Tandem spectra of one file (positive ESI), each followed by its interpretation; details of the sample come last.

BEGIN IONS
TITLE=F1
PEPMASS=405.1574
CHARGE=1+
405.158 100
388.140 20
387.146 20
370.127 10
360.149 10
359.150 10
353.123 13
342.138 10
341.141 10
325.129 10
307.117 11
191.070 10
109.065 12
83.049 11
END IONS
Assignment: Formula: undetermined. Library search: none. tR 3.9 min.

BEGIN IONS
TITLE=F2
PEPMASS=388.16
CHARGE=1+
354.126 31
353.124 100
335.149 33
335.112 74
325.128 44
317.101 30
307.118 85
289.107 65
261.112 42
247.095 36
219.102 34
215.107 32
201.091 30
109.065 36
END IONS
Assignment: Formula: undetermined. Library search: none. tR 3.7 min.

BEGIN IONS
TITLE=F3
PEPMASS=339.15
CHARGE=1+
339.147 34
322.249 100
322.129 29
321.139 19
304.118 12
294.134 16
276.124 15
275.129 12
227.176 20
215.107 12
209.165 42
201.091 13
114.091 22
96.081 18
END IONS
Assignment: Small ions: 96.081 C6H10N+. Formula: undetermined. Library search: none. tR 3.7 min.

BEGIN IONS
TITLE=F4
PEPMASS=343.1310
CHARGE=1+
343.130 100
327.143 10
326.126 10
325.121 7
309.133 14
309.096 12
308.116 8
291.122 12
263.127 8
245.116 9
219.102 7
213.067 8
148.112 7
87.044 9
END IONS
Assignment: Likely calcium adduct ion: CaC14H25NO6+. Confidence 0.63. tR 3.8 min.

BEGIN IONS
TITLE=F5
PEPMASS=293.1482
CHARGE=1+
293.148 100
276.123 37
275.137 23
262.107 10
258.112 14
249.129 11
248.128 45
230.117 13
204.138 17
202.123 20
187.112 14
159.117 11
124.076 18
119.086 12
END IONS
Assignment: Small ions: 159.117 C12H15+, 119.086 C9H11+. Formula: undetermined. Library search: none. tR 3.8 min.

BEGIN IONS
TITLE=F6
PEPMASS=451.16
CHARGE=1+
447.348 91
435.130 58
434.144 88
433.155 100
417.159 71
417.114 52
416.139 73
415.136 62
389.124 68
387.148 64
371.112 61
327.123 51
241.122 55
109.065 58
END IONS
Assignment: Formula: undetermined. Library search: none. tR 3.8 min.

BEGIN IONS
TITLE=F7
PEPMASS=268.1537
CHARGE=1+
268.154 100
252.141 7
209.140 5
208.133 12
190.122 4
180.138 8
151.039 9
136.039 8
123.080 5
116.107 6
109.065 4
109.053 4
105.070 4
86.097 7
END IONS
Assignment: Small ions: 105.070 C8H9+, 86.097 C5H12N+. Commonly read as 86.097 (leucine or isoleucine immonium), though other structures fit. Formula: undetermined. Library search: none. tR 3.7 min.

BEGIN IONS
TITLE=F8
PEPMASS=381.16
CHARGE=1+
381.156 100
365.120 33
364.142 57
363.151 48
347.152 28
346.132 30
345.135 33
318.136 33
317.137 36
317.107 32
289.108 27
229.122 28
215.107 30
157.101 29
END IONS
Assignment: Reads as metal adduct ion. Confidence 0.57. tR 3.8 min.

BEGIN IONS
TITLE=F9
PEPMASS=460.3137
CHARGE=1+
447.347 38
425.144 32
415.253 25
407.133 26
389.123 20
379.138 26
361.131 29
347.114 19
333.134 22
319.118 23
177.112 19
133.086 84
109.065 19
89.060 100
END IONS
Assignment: Small ions: 89.060 C4H9O2+. Commonly read as 89.060 (polyethylene glycol unit), though other structures fit. Formula: undetermined. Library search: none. tR 3.9 min.

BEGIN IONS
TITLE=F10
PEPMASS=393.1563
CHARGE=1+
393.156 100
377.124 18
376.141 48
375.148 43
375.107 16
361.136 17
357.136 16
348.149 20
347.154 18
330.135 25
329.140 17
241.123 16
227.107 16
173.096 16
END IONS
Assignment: Formula: undetermined. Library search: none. tR 3.8 min.

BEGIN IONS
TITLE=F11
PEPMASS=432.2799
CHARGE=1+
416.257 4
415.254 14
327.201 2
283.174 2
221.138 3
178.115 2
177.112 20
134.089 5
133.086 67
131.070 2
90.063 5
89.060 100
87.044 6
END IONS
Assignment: Small ions: 89.060 C4H9O2+, 87.044 C4H7O2+. Commonly read as 89.060 (polyethylene glycol unit), though other structures fit. Formula: undetermined. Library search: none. tR 3.8 min.

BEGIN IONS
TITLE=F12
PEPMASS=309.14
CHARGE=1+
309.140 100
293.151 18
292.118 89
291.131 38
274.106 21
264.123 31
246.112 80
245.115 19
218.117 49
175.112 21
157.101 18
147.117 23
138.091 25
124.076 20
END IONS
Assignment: Small ions: 157.101 C12H13+. Formula: undetermined. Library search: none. tR 3.9 min.

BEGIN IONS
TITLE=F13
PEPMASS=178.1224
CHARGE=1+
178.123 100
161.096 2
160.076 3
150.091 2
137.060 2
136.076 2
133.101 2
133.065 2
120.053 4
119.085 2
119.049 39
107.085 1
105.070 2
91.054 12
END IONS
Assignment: Small ions: 133.101 C10H13+, 105.070 C8H9+, 91.054 C7H7+. Commonly read as 91.054 (benzyl or tropylium), though other structures fit. Formula: undetermined. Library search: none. tR 3.8 min.

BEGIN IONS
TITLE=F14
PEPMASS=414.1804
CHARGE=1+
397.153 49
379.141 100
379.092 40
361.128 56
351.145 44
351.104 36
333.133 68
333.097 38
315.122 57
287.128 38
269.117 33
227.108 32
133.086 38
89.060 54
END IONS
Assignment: Reads as metal adduct ion. Confidence 0.57. tR 3.7 min.

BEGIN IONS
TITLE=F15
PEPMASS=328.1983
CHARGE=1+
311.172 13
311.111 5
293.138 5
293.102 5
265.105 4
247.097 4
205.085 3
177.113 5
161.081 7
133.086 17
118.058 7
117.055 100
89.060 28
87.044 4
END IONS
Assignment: Small ions: 117.055 C5H9O3+, 89.060 C4H9O2+. Commonly read as 89.060 (polyethylene glycol unit), though other structures fit. Formula: undetermined. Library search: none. tR 3.8 min.

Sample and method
Source given for the study: environmental samples
MS platform: Q Exactive
Preparation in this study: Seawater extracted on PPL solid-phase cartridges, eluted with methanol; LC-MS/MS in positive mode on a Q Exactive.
Extract: PPL solid-phase extraction
Method: positive mode
Material: seawater dissolved organic matter
Study: Marine DOM Hawaii K-Bay Survey
Keywords: DOM, K-Bay, Hawaii, Environmental Metabolomics
